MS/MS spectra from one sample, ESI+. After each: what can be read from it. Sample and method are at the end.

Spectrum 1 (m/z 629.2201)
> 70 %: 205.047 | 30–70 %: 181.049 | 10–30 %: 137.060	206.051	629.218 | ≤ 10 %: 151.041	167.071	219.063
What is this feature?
Tentative composition C30H38NaO13+. It comes off at 2.4 min.
Peak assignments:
- 137.060 C8H9O2+
- 167.071 C9H11O3+
- 181.049 C9H9O4+
- 205.047 C9H10NaO4+
- 219.063 C10H12NaO4+
- 629.218 precursor

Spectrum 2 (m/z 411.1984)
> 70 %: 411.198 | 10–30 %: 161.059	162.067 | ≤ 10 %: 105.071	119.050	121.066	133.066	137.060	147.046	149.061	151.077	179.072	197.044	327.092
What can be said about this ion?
C19H32NaO8+; most likely C19H32O8 as [M+Na]+. No structure assigned. This ion alone may not settle the call. It comes off at 2.4 min.
Peak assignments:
- 105.071 C8H9+
- 119.050 C8H7O+
- 121.066 C8H9O+
- 137.060 C8H9O2+
- 161.059 C10H9O2+
- 197.044 C9H9O5+
- 411.198 precursor

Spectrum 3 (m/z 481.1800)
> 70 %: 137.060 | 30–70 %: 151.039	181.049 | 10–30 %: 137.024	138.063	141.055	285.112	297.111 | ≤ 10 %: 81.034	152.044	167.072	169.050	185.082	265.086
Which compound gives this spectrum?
By mass alone: 81.034 C5H5O+. It comes off at 2.6 min.

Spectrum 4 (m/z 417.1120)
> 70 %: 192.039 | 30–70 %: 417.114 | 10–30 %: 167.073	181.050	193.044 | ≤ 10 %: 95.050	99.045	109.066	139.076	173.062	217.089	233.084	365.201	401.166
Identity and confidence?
By mass alone: 109.066 C7H9O+, 99.045 C5H7O2+, 95.050 C6H7O+. It comes off at 2.6 min.

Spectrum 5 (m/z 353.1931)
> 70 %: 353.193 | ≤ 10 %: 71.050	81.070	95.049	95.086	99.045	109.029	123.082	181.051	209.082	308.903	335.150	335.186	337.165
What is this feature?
Tentative composition C17H30NaO6+. This spectrum alone may not be enough to confirm it. It comes off at 2.5 min.
Peak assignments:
- 71.050 C4H7O+
- 81.070 C6H9+
- 95.049 C6H7O+
- 95.086 C7H11+
- 99.045 C5H7O2+
- 109.029 C6H5O2+
- 123.082 C8H11O+
- 353.193 precursor

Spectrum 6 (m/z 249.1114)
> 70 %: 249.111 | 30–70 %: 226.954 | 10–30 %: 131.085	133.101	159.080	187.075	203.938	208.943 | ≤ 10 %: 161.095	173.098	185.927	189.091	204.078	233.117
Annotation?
The ion is C14H17O4+. It comes off at 2.6 min.

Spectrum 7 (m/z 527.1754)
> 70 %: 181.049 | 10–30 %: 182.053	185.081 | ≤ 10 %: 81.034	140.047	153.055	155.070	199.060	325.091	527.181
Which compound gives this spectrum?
[M+H]+ of C24H30O13; a weak lead is COc1cc(C(=O)OCC2OC(Oc3cc(OC)c(OC)c(OC)c3)C(O)C(O)C2O)cc(OC)c1O or something close to it. Likely class: Tannins. It comes off at 2.7 min.
Peak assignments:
- 153.055 C8H9O3+
- 155.070 C8H11O3+
- 181.049 C9H9O4+
- 185.081 C9H13O4+
- 199.060 C9H11O5+
- 325.091 C15H17O8+
- 527.181 precursor
Chance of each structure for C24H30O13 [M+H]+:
- COc1cc(C(=O)OCC2OC(Oc3cc(OC)c(OC)c(OC)c3)C(O)C(O)C2O)cc(OC)c1O: 12%
- COc1cc(OC)c(OC2OC(COC(=O)c3cc(OC)c(O)c(OC)c3)C(O)C(O)C2O)c(OC)c1 (in silico): 4%
- not listed: 84%

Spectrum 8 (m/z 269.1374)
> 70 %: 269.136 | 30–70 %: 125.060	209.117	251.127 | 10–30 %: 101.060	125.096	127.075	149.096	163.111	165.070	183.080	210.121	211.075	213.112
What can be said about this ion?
C14H21O5+; most likely C14H20O5 as [M+H]+. No structure assigned. It comes off at 2.6 min.
Peak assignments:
- 101.060 C5H9O2+
- 125.060 C7H9O2+
- 125.096 C8H13O+
- 127.075 C7H11O2+
- 149.096 C10H13O+
- 163.111 C11H15O+
- 165.070 C13H9+
- 183.080 C13H11O+ (CH10O4 lost)
- 209.117 C12H17O3+ (C2H4O2 lost)
- 213.112 C11H17O4+ (C3H4O lost)
- 251.127 C14H19O4+ (H2O lost)
- 269.136 precursor

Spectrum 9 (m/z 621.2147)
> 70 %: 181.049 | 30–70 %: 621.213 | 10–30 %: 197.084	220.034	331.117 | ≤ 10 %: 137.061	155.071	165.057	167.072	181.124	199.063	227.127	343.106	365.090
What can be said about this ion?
C28H38NaO14+; most likely C28H38O14 as [M+Na]+. No structure assigned. A better scan would help confirm this. It comes off at 2.6 min.
Peak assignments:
- 155.071 C8H11O3+
- 181.049 C9H9O4+
- 227.127 C12H19O4+
- 365.090 C10H21O14+
- 621.213 precursor

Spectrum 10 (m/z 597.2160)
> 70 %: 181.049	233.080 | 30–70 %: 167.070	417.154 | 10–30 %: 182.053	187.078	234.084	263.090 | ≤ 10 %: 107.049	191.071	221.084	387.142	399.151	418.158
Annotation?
[M+H]+ of C28H36O14; a weak lead is COc1cc(C(=O)C2COC(c3cc(OC)c(OC4OC(CO)C(O)C(O)C4O)c(OC)c3)C2CO)cc(OC)c1O or something close to it. Likely class: Lignan glycosides. It comes off at 2.5 min.
Peak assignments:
- 107.049 C7H7O+
- 167.070 C9H11O3+
- 181.049 C9H9O4+
- 191.071 C11H11O3+
- 233.080 C13H13O4+
- 263.090 C14H15O5+
- 387.142 C21H23O7+
- 399.151 C15H27O12+
- 417.154 C22H25O8+

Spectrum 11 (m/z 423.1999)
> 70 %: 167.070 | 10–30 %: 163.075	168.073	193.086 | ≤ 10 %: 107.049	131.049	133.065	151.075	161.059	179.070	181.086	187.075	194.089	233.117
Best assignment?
Tentatively 5,5'-Dimethoxysecoisolariciresinol, COc1cc(CC(CO)C(CO)Cc2cc(OC)c(O)c(OC)c2)cc(OC)c1O (C22H30O8, [M+H]+). Likely class: Dibenzylbutane lignans. It comes off at 2.6 min.
Peak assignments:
- 107.049 C7H7O+
- 131.049 C9H7O+
- 161.059 C10H9O2+
- 163.075 C10H11O2+
- 167.070 C9H11O3+
- 181.086 C10H13O3+
- 193.086 C11H13O3+
Chance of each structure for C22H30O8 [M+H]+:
- 5,5'-Dimethoxysecoisolariciresinol, COc1cc(CC(CO)C(CO)Cc2cc(OC)c(O)c(OC)c2)cc(OC)c1O: 56%
- COc1cc(CC(O)C(O)CC(O)CCc2cc(OC)c(O)c(OC)c2)ccc1O: 4%
- not listed: 40%

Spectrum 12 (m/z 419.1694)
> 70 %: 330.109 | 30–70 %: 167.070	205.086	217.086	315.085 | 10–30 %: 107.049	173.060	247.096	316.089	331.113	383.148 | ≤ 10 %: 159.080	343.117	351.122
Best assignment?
Tentatively syringaresinol, COc1cc(C2OCC3C(c4cc(OC)c(O)c(OC)c4)OCC23)cc(OC)c1O (C22H26O8, [M+H]+). It comes off at 2.6 min.
Peak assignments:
- 107.049 C7H7O+
- 159.080 C11H11O+
- 167.070 C9H11O3+
- 173.060 C11H9O2+
- 205.086 C12H13O3+
- 217.086 C13H13O3+
- 247.096 C14H15O4+
- 315.085 C17H15O6+
- 343.117 C19H19O6+ (C3H8O2 lost)
- 351.122 C21H19O5+ (CH8O3 lost)
- 383.148 C22H23O6+ (2 H2O lost)
Chance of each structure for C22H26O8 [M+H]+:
- syringaresinol, COc1cc(C2OCC3C(c4cc(OC)c(O)c(OC)c4)OCC23)cc(OC)c1O: 67%
- not listed: 33%

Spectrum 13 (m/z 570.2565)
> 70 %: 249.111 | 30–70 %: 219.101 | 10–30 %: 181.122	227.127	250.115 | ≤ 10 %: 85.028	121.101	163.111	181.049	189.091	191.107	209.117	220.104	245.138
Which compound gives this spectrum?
C27H40NO12+; most likely C27H36O12 as [M+NH4]+. No structure assigned. Likely class: Lignan glycosides. It comes off at 2.4 min.
Peak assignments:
- 85.028 C4H5O2+
- 121.101 C9H13+
- 163.111 C11H15O+
- 181.049 C9H9O4+
- 181.122 C11H17O2+
- 189.091 C12H13O2+
- 191.107 C12H15O2+
- 209.117 C12H17O3+
- 219.101 C13H15O3+
- 227.127 C12H19O4+
- 245.138 C12H21O5+
- 249.111 C14H17O4+
Chance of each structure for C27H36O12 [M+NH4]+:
- Lyoniside, COc1cc(C2c3c(cc(OC)c(O)c3OC)CC(CO)C2COC2OCC(O)C(O)C2O)cc(OC)c1O: 30%
- not listed: 70%

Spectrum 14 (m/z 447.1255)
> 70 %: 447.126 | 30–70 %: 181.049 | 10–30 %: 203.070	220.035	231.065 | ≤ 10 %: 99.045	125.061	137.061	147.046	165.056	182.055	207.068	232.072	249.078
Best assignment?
Tentative composition C20H24NaO10+. This ion alone may not settle the call. It comes off at 2.4 min.
Peak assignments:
- 99.045 C5H7O2+
- 181.049 C9H9O4+
- 203.070 C12H11O3+
- 231.065 C13H11O4+
- 447.126 precursor

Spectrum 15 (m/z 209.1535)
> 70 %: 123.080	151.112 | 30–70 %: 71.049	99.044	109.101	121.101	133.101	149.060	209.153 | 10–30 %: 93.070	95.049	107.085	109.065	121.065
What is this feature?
C13H21O2+; most likely C13H20O2 as [M+H]+. No structure assigned. It comes off at 2.5 min.
Peak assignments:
- 71.049 C4H7O+
- 93.070 C7H9+
- 95.049 C6H7O+
- 99.044 C5H7O2+
- 107.085 C8H11+
- 109.065 C7H9O+
- 109.101 C8H13+
- 121.065 C8H9O+ (C5H12O lost)
- 121.101 C9H13+ (C4H8O2 lost)
- 123.080 C8H11O+ (C5H10O lost)
- 133.101 C10H13+ (C3H8O2 lost)
- 151.112 C10H15O+ (C3H6O lost)
- 209.153 precursor
Chance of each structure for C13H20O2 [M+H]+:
- CC(=O)C=CC12OC1(C)CCCC2(C)C: 22%
- 3,5,5-trimethyl-4-(3-oxobutyl)cyclohex-2-en-1-one, CC(=O)CCC1C(C)=CC(=O)CC1(C)C: 9%
- not listed: 69%

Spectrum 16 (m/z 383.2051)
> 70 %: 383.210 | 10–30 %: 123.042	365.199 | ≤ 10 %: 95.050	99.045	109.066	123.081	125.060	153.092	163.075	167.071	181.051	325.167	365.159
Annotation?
By mass alone: 153.092 C9H13O2+, 123.081 C8H11O+, 109.066 C7H9O+, 99.045 C5H7O2+, 95.050 C6H7O+. It comes off at 2.4 min.

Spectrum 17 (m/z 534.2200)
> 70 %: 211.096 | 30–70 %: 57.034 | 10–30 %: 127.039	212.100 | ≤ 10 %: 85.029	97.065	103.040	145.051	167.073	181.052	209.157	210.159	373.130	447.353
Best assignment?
C23H36NO13+; most likely C23H32O13 as [M+NH4]+. No structure assigned. It comes off at 2.6 min.
Peak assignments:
- 57.034 C3H5O+
- 85.029 C4H5O2+
- 103.040 C4H7O3+
- 127.039 C6H7O3+
- 211.096 C11H15O4+

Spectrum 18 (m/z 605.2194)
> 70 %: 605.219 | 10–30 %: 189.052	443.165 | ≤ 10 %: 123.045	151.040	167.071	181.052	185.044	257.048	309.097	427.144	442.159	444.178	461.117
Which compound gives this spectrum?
[M+Na]+ of C28H38O13; a weak lead is Tortoside B (Manglieside E), COc1cc(C2OCC(Cc3cc(OC)c(OC4OC(CO)C(O)C(O)C4O)c(OC)c3)C2CO)cc(OC)c1O or something close to it. It comes off at 2.4 min.
Peak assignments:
- 123.045 C7H7O2+
- 151.040 C8H7O3+
- 167.071 C9H11O3+
- 185.044 C8H9O5+
- 189.052 C9H10NaO3+
- 309.097 C15H17O7+
- 443.165 C22H28NaO8+
- 605.219 precursor
Chance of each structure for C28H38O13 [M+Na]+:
- Tortoside B (Manglieside E), COc1cc(C2OCC(Cc3cc(OC)c(OC4OC(CO)C(O)C(O)C4O)c(OC)c3)C2CO)cc(OC)c1O: 19%
- 5,5'-Dimethoxylariciresinol 4-O-glucoside, COc1cc(CC2COC(c3cc(OC)c(OC4OC(CO)C(O)C(O)C4O)c(OC)c3)C2CO)cc(OC)c1O: 15%
- COc1cc(C2CC(CO)C(Cc3cc(OC)c(OC4OC(CO)C(O)C(O)C4O)c(OC)c3)O2)cc(OC)c1O: 7%
- not listed: 59%

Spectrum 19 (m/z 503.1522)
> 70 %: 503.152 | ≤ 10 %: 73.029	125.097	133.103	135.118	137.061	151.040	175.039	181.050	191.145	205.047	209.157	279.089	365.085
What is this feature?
Tentative composition C23H28NaO11+. It comes off at 2.5 min.
Peak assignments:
- 73.029 C3H5O2+
- 125.097 C8H13O+
- 135.118 C10H15+
- 137.061 C8H9O2+
- 151.040 C8H7O3+
- 175.039 C10H7O3+
- 181.050 C9H9O4+
- 205.047 C9H10NaO4+
- 503.152 precursor

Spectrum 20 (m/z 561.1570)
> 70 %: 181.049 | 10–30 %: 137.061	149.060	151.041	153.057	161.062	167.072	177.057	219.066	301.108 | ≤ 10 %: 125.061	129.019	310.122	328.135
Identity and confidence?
By mass alone: 129.019 C5H5O4+, 125.061 C7H9O2+. It comes off at 2.5 min.

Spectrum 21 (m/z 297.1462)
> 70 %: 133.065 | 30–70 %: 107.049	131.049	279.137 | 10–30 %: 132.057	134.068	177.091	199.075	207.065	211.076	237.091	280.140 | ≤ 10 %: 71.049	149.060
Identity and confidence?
C19H21O3+; most likely C19H20O3 as [M+H]+. No structure assigned. A better scan would help confirm this. It comes off at 2.5 min.
Peak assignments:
- 71.049 C4H7O+
- 107.049 C7H7O+
- 131.049 C9H7O+
- 133.065 C9H9O+
- 149.060 C9H9O2+
- 177.091 C11H13O2+
- 199.075 C13H11O2+ (C6H10O lost)
- 211.076 C14H11O2+ (C5H10O lost)
- 237.091 C16H13O2+ (C3H8O lost)
- 279.137 C19H19O2+ (H2O lost)
Chance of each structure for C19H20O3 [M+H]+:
- acerogenin C, O=C1CCCCc2ccc(O)c(c2)Oc2ccc(cc2)CC1: 7%
- Acerogenin L, O=C1CCCCc2ccc(cc2)Oc2cc(ccc2O)CC1: 5%
- not listed: 88%

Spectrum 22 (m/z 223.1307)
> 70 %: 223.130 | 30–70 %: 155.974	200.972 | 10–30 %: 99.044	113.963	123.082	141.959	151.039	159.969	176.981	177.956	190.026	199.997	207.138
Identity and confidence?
Reads as inorganic or metal-containing ion. A better scan would help confirm this. It comes off at 2.5 min.

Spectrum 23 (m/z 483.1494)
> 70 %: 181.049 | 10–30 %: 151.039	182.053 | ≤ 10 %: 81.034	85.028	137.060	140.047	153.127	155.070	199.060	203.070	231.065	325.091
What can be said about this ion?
[M+H]+ of C22H26O12; a weak lead is 4-Hydroxy-2-methoxyphenol 1-O-(6-O-syringoyl)glucoside, COc1cc(O)ccc1OC1OC(COC(=O)c2cc(OC)c(O)c(OC)c2)C(O)C(O)C1O or something close to it. Likely class: Tannins. It comes off at 2.4 min.
Peak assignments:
- 137.060 C8H9O2+
- 151.039 C8H7O3+
- 181.049 C9H9O4+
- 231.065 C13H11O4+
Chance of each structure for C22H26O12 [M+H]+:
- COc1cc(OC2OC(COC(=O)c3cc(OC)c(O)c(OC)c3)C(O)C(O)C2O)ccc1O: 13%
- 4-Hydroxy-2-methoxyphenol 1-O-(6-O-syringoyl)glucoside, COc1cc(O)ccc1OC1OC(COC(=O)c2cc(OC)c(O)c(OC)c2)C(O)C(O)C1O: 7%
- not listed: 80%

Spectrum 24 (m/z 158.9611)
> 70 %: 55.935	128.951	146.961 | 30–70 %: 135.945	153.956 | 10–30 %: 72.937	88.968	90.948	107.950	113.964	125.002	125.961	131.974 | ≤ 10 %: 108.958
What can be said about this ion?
Reads as inorganic or metal-containing ion. It comes off at 2.6 min.

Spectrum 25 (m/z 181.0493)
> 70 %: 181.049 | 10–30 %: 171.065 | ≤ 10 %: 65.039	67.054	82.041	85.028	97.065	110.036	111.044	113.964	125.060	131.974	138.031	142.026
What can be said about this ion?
The ion is C9H9O4+. Likely class: Benzene and substituted derivatives. It comes off at 2.4 min.
Peak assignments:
- 65.039 C5H5+
- 67.054 C5H7+
- 85.028 C4H5O2+ (C5H4O2 lost)
- 97.065 C6H9O+ (C3O3 lost)
- 111.044 C6H7O2+ (C3H2O2 lost)
- 125.060 C7H9O2+ (C2O2 lost)
- 181.049 precursor

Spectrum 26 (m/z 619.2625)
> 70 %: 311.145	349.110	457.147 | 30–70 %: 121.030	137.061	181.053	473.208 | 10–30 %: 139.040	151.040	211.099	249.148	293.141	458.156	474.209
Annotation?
The ion is C26H44NaO15+. This ion alone may not settle the call. It comes off at 2.4 min.

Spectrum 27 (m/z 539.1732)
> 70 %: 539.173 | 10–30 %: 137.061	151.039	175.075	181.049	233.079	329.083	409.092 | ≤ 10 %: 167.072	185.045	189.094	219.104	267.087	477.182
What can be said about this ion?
[M+Na]+ of C23H32O13; a weak lead is COc1cc(C=CCO)cc(OC)c1OC1OC(COC(=O)CC(C)(O)CC(=O)O)C(O)C(O)C1O or something close to it. A better scan would help confirm this. It comes off at 2.6 min.
Peak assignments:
- 151.039 C8H7O3+
- 175.075 C11H11O2+
- 181.049 C9H9O4+
- 185.045 C8H9O5+
- 233.079 C11H14NaO4+
- 267.087 C13H15O6+
- 329.083 C12H18NaO9+
- 539.173 precursor
Chance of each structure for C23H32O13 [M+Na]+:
- COc1cc(C=CCO)cc(OC)c1OC1OC(COC(=O)CC(C)(O)CC(=O)O)C(O)C(O)C1O: 26%
- not listed: 74%

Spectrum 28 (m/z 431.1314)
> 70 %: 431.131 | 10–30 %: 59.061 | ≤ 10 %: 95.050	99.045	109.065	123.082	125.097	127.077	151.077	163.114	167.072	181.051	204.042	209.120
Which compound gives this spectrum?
By mass alone: 127.077 C7H11O2+, 99.045 C5H7O2+, 59.061 C2H7N2+. It comes off at 2.7 min.

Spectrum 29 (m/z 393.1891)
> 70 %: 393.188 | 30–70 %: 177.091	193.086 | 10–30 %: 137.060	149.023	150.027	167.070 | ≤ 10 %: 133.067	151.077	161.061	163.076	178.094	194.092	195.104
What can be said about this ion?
C21H29O7+; most likely C21H28O7 as [M+H]+. No structure assigned. It comes off at 2.5 min.
Peak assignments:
- 137.060 C8H9O2+
- 149.023 C8H5O3+
- 163.076 C10H11O2+
- 167.070 C9H11O3+
- 177.091 C11H13O2+
- 193.086 C11H13O3+
- 393.188 precursor

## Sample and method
Species: Homo sapiens
Acquired on: Q Exactive
Preparation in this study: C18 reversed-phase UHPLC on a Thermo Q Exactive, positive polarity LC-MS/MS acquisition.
Material: feces
Method: C18 RP-UHPLC, positive mode, Q Exactive
Title: ONR HumanStudy
MassIVE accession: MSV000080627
